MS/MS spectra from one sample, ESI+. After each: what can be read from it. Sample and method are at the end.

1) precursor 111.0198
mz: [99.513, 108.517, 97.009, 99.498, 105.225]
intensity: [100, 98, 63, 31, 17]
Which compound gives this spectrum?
Ion formula probably C2H8O3P+. This scan alone may not settle the call. tR 14.4 min.

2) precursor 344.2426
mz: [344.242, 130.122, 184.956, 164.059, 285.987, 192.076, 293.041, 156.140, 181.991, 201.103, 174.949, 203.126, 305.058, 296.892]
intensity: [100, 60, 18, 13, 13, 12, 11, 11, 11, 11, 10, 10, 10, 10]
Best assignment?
No annotation. tR 2.3 min.

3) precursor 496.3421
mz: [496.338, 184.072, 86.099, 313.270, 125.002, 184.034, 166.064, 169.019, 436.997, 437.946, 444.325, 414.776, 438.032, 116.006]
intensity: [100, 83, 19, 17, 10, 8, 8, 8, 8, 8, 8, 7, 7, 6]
ion: ["C24H51NO7P+ (precursor)", "C5H15NO4P+", null, null, null, null, null, null, null, null, null, null, null, null]
Which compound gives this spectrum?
Ion formula probably C24H51NO7P+. tR 4.5 min.

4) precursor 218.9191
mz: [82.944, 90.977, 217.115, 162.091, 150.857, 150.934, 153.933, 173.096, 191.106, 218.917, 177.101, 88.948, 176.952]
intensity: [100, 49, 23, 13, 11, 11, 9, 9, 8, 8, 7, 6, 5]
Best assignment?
Reads as inorganic or metal-containing ion. This scan alone may not settle the call. tR 14.5 min.

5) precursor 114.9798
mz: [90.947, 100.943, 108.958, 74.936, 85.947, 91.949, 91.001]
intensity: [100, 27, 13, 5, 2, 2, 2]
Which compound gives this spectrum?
Reads as inorganic or metal-containing ion. tR 15.0 min.

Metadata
Acquired on: maXis
Run type: pooled QC
Dataset: CalTech murine model autism study
Tags: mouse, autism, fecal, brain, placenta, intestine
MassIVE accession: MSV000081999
